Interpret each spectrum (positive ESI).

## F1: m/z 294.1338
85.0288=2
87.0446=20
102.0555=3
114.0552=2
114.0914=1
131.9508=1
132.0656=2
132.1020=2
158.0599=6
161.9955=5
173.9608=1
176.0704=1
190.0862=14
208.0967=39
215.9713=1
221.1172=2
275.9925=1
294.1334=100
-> Ion formula probably C15H20NO5+. Confidence 0.59. Observed at 41 s.
Annotated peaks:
- m/z 294.1334 C15H20NO5+ (precursor)
- m/z 221.1172 C13H17O3+ (C2H3NO2 lost)
- m/z 208.0967 C11H14NO3+ (C4H6O2 lost)
- m/z 190.0862 C11H12NO2+ (C4H8O3 lost)
- m/z 158.0599 C10H8NO+ (C5H12O4 lost)
- m/z 132.1020 C6H14NO2+ (C9H6O3 lost)
- m/z 132.0656 C5H10NO3+ (C10H10O2 lost)
- m/z 114.0552 C5H8NO2+ (C10H12O3 lost)
- m/z 102.0555 C4H8NO2+ (C11H12O3 lost)
- m/z 87.0446 C4H7O2+
- m/z 85.0288 C4H5O2+

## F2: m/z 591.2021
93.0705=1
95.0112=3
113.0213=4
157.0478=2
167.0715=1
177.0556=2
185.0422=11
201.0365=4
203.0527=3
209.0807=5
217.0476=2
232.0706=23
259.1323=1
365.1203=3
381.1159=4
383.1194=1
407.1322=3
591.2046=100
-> C27H36NaO13+; most likely C27H36O13 as [M+Na]+. No structure assigned. Confidence 0.92. Observed at 196 s.
Annotated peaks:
- m/z 591.2046 C27H36NaO13+ (precursor)
- m/z 407.1322 C18H24NaO9+ (C9H12O4 lost)
- m/z 381.1159 C16H22NaO9+
- m/z 365.1203 C16H22NaO8+
- m/z 232.0706 C11H13NaO4+•
- m/z 217.0476 C10H10NaO4+
- m/z 209.0807 C11H13O4+
- m/z 203.0527 C6H12NaO6+
- m/z 201.0365 C6H10NaO6+
- m/z 185.0422 C6H10NaO5+
- m/z 177.0556 C10H9O3+
- m/z 167.0715 C9H11O3+
- m/z 157.0478 C5H10NaO4+
- m/z 113.0213 C3H6NaO3+
- m/z 95.0112 C3H4NaO2+
- m/z 93.0705 C7H9+
Ranked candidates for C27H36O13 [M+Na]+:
- Guaiacylglycerol beta-sinapyl ether 7-O-glucoside, COc1cc(C(OC2OC(CO)C(O)C(O)C2O)C(CO)Oc2c(OC)cc(C=CCO)cc2OC)ccc1O 0.11
- COc1cc(C(O)C(COC2OC(CO)C(O)C(O)C2O)Oc2c(OC)cc(C=CCO)cc2OC)ccc1O 0.07
- Citrusin B, COc1cc(C(O)C(CO)Oc2c(OC)cc(C=CCO)cc2OC)ccc1OC1OC(CO)C(O)C(O)C1O 0.06
- something else 0.76

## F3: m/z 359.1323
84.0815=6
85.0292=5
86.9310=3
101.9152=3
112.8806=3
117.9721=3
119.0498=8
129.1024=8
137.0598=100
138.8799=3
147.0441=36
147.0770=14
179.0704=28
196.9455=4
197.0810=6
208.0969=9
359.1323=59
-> C16H23O9+; most likely C16H22O9 as [M+H]+. No structure assigned. Confidence 0.78. Observed at 60 s.
Annotated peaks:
- m/z 359.1323 C16H23O9+ (precursor)
- m/z 197.0810 C10H13O4+ (C6H10O5 lost)
- m/z 179.0704 C10H11O3+ (C6H12O6 lost)
- m/z 147.0441 C9H7O2+
- m/z 137.0598 C8H9O2+
- m/z 119.0498 C8H7O+
- m/z 85.0292 C4H5O2+

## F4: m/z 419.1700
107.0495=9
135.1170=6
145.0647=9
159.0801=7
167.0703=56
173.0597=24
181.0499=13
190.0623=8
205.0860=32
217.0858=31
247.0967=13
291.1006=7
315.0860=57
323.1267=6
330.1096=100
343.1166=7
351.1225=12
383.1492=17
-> [M+H]+ of C22H26O8; probably syringaresinol, COc1cc(C2OCC3C(c4cc(OC)c(O)c(OC)c4)OCC23)cc(OC)c1O or a near isomer. Confidence 0.79. Observed at 208 s.
Annotated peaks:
- m/z 383.1492 C22H23O6+ (2 H2O lost)
- m/z 351.1225 C21H19O5+ (CH8O3 lost)
- m/z 330.1096 C18H18O6+•
- m/z 315.0860 C17H15O6+ (C5H12O2 lost)
- m/z 247.0967 C14H15O4+ (C8H12O4 lost)
- m/z 217.0858 C13H13O3+
- m/z 205.0860 C12H13O3+
- m/z 181.0499 C9H9O4+
- m/z 173.0597 C11H9O2+
- m/z 167.0703 C9H11O3+
- m/z 159.0801 C11H11O+
- m/z 145.0647 C10H9O+
- m/z 135.1170 C10H15+
- m/z 107.0495 C7H7O+
Ranked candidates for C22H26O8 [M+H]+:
- syringaresinol, COc1cc(C2OCC3C(c4cc(OC)c(O)c(OC)c4)OCC23)cc(OC)c1O 0.49
- something else 0.51

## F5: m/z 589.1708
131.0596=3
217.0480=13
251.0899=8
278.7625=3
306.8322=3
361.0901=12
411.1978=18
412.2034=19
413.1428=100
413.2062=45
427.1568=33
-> Candidate ion formulas, none certain: C30H31ClN2NaO7+ 0.12. Observed at 186 s.

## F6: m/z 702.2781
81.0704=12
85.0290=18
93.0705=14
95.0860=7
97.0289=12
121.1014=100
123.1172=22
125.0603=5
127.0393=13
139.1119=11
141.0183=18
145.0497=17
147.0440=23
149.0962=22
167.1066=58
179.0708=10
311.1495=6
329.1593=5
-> Candidate ion formulas, none certain: C32H48NO14S+ 0.66. If right, neutral C32H44O14S, [M+NH4]+. Assuming C32H48NO14S+: peaks explained: 329.1593 C16H25O7+, 311.1495 C16H23O6+, 179.0708 C10H11O3+, 167.1066 C10H15O2+, 149.0962 C10H13O+, 147.0440 C9H7O2+, 145.0497 C6H9O4+, 141.0183 C6H5O4+, 139.1119 C9H15O+, 127.0393 C6H7O3+, 125.0603 C7H9O2+, 123.1172 C9H15+, 121.1014 C9H13+, 97.0289 C5H5O2+, 95.0860 C7H11+, 93.0705 C7H9+, 85.0290 C4H5O2+, 81.0704 C6H9+. Observed at 185 s.

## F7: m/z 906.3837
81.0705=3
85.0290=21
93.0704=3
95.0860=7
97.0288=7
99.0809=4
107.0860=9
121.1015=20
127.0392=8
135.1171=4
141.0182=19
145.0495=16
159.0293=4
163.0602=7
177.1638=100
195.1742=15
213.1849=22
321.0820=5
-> Low-mass fragments fit 127.0392 C6H7O3+, 121.1015 C9H13+, 107.0860 C8H11+, 97.0288 C5H5O2+, 95.0860 C7H11+, 85.0290 C4H5O2+. Observed at 191 s.

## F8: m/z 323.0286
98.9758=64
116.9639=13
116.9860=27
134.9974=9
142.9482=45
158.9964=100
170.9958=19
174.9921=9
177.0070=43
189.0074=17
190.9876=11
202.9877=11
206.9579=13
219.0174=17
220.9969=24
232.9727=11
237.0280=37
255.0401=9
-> Probably not a sample metabolite as such: calcium adduct ion, CaC9H15O10+. Confidence 0.56. Observed at 46 s.

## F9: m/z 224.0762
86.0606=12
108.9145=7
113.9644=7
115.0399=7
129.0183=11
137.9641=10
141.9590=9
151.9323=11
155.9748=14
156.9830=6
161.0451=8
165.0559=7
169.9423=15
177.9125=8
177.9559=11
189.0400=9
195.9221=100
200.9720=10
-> C7H14NO7+; most likely C7H10O7 as [M+NH4]+. No structure assigned. Much of the strong signal is not assigned to this ion. Observed at 47 s.

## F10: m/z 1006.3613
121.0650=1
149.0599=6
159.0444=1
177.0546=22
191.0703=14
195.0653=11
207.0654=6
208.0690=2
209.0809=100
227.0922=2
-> Ion formula probably C40H64NO28+. Another ion of the same compound would help confirm this. Confidence 0.69. Observed at 175 s.
Annotated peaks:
- m/z 209.0809 C11H13O4+
- m/z 207.0654 C11H11O4+
- m/z 195.0653 C10H11O4+
- m/z 191.0703 C11H11O3+
- m/z 177.0546 C10H9O3+
- m/z 149.0599 C9H9O2+

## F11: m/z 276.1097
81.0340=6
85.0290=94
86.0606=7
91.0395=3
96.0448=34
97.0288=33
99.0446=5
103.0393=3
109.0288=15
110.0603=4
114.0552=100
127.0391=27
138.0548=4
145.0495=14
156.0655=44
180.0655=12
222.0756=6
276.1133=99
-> Low-mass fragments fit 156.0655 C7H10NO3+, 127.0391 C6H7O3+, 114.0552 C5H8NO2+, 109.0288 C6H5O2+, 99.0446 C5H7O2+, 97.0288 C5H5O2+, 96.0448 C5H6NO+, 86.0606 C4H8NO+, 85.0290 C4H5O2+, 81.0340 C5H5O+. Observed at 54 s.

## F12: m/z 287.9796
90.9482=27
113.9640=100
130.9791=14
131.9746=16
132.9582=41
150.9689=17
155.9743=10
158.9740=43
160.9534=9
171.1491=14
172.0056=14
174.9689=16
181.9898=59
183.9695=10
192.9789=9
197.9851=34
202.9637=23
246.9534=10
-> Reads as inorganic or metal-containing ion. Confidence 0.80. Observed at 53 s.

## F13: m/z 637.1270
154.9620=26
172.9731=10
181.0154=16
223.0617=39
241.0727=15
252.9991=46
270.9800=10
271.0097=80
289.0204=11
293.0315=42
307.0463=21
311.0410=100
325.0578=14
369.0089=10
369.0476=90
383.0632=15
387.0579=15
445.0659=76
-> No confident match or formula. Observed at 81 s.

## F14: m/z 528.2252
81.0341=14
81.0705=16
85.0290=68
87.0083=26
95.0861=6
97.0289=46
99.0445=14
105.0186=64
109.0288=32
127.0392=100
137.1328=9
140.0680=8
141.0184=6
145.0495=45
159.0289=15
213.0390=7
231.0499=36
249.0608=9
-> Candidate ion formulas, none certain: C25H38NO9S+ 0.40. Low-mass fragments fit 141.0184 C6H5O4+, 137.1328 C10H17+, 127.0392 C6H7O3+, 109.0288 C6H5O2+, 105.0186 C3H5O4+, 99.0445 C5H7O2+, 97.0289 C5H5O2+, 95.0861 C7H11+, 87.0083 C3H3O3+, 85.0290 C4H5O2+, 81.0705 C6H9+, 81.0341 C5H5O+. Observed at 197 s.

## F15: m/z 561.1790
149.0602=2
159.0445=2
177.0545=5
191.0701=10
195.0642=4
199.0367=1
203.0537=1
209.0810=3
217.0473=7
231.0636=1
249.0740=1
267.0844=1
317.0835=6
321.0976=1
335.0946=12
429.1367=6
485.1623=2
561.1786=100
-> C22H34NaO15+; most likely C22H34O15 as [M+Na]+. No structure assigned. Class: Prenol lipids. Another ion of the same compound would help confirm this. Confidence 0.84. Observed at 174 s.
Annotated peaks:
- m/z 561.1786 C22H34NaO15+ (precursor)
- m/z 485.1623 C20H30NaO12+ (C2H4O3 lost)
- m/z 429.1367 C17H26NaO11+ (C5H8O4 lost)
- m/z 335.0946 C11H20NaO10+
- m/z 267.0844 C11H16NaO6+
- m/z 249.0740 C11H14NaO5+
- m/z 231.0636 C11H12NaO4+
- m/z 217.0473 C10H10NaO4+
- m/z 209.0810 C11H13O4+
- m/z 203.0537 C6H12NaO6+
- m/z 199.0367 C10H8NaO3+
- m/z 191.0701 C11H11O3+
- m/z 177.0545 C10H9O3+
- m/z 159.0445 C10H7O2+
- m/z 149.0602 C9H9O2+

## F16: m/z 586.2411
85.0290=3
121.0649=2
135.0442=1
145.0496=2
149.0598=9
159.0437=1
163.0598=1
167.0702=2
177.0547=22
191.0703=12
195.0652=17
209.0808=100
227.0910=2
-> Ion formula probably C32H35F3NO6+. Confidence 0.61. Observed at 173 s.
Annotated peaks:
- m/z 209.0808 C11H13O4+
- m/z 195.0652 C10H11O4+
- m/z 191.0703 C11H11O3+
- m/z 177.0547 C10H9O3+
- m/z 149.0598 C9H9O2+

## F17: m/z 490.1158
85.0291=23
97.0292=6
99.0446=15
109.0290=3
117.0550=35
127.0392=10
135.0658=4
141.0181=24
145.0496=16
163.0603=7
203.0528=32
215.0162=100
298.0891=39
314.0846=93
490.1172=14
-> Ion formula probably C17H25NNaO14+. Another ion of the same compound would help confirm this. Confidence 0.52. Observed at 53 s.
Annotated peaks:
- m/z 490.1172 C17H25NNaO14+ (precursor)
- m/z 314.0846 C11H17NNaO8+ (C6H8O6 lost)
- m/z 215.0162 C6H8NaO7+
- m/z 203.0528 C6H12NaO6+
- m/z 163.0603 C6H11O5+
- m/z 145.0496 C6H9O4+
- m/z 141.0181 C6H5O4+
- m/z 135.0658 C5H11O4+
- m/z 127.0392 C6H7O3+
- m/z 117.0550 C5H9O3+
- m/z 99.0446 C5H7O2+
- m/z 97.0292 C5H5O2+
- m/z 85.0291 C4H5O2+

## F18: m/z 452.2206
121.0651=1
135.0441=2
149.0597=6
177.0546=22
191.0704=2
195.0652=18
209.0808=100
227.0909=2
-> Candidate ion formulas, none certain: C22H34N3O5S+ 0.15. Observed at 181 s.

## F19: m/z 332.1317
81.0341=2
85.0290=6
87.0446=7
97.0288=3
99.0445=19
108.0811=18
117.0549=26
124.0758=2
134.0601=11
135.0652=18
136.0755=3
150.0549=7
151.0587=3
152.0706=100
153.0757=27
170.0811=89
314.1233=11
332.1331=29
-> C12H23NNaO8+; most likely C12H23NO8 as [M+Na]+. No structure assigned. Another ion of the same compound would help confirm this. Confidence 0.81. Observed at 38 s.
Annotated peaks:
- m/z 332.1331 C12H23NNaO8+ (precursor)
- m/z 170.0811 C8H12NO3+ (C4H11NaO5 lost)
- m/z 152.0706 C8H10NO2+ (C4H13NaO6 lost)
- m/z 150.0549 C8H8NO2+ (C4H15NaO6 lost)
- m/z 135.0652 C5H11O4+ (C7H12NNaO4 lost)
- m/z 134.0601 C8H8NO+ (C4H15NaO7 lost)
- m/z 117.0549 C5H9O3+
- m/z 108.0811 C7H10N+
- m/z 99.0445 C5H7O2+
- m/z 87.0446 C4H7O2+
- m/z 85.0290 C4H5O2+

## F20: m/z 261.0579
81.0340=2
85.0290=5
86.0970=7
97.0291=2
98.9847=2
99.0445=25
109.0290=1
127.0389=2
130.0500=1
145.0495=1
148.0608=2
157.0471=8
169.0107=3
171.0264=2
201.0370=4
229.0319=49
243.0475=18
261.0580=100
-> Neutral losses: H2O to 243.0475, CH4O to 229.0319. Low-mass fragments fit 99.0445 C5H7O2+, 85.0290 C4H5O2+. Observed at 39 s.

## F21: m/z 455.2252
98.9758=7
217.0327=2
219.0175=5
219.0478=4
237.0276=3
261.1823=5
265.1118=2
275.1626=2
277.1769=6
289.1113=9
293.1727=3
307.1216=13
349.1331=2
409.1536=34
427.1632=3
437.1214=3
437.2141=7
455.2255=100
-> Ion formula probably C21H36NaO9+. Observed at 205 s.

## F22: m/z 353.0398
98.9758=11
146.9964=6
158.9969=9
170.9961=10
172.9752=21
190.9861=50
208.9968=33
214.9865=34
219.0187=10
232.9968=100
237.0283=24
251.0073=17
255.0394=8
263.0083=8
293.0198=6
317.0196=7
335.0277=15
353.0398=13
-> Reads as metal adduct ion. Confidence 0.87. Observed at 46 s.

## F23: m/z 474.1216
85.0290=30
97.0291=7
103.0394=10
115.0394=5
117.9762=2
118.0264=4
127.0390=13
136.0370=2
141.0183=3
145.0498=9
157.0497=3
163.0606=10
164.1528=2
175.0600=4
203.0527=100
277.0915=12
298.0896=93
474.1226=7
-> Candidate ion formulas, none certain: C23H24NO8S+ 0.83. Assuming C23H24NO8S+: fragment formulas: 298.0896 C17H16NO2S+, 277.0915 C11H17O8+, 203.0527 C12H11OS+, 175.0600 C7H11O5+, 163.0606 C6H11O5+, 145.0498 C6H9O4+, 127.0390 C6H7O3+, 115.0394 C5H7O3+, 103.0394 C4H7O3+, 97.0291 C5H5O2+, 85.0290 C4H5O2+. Neutral losses: C6H8O6 to 298.0896. Observed at 61 s.

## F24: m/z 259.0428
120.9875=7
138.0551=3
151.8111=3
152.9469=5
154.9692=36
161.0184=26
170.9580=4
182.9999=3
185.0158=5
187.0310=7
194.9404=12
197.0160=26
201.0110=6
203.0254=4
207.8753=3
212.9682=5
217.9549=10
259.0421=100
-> Reads as inorganic or metal-containing ion. Confidence 0.80. Observed at 87 s.

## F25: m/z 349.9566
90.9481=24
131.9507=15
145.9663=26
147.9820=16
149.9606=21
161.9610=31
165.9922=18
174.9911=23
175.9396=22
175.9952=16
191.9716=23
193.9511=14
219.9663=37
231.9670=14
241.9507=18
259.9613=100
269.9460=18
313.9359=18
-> Reads as inorganic or metal-containing ion. Confidence 0.80. Observed at 52 s.

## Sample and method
Sample origin: Stachytarpheta cayennensis
Acquired on: Q Exactive
Latitude and longitude as deposited: 21.62 N, 158.02 W
Extract: methanol-water (4:1)
Method: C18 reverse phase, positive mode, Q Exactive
Material: plant
Title: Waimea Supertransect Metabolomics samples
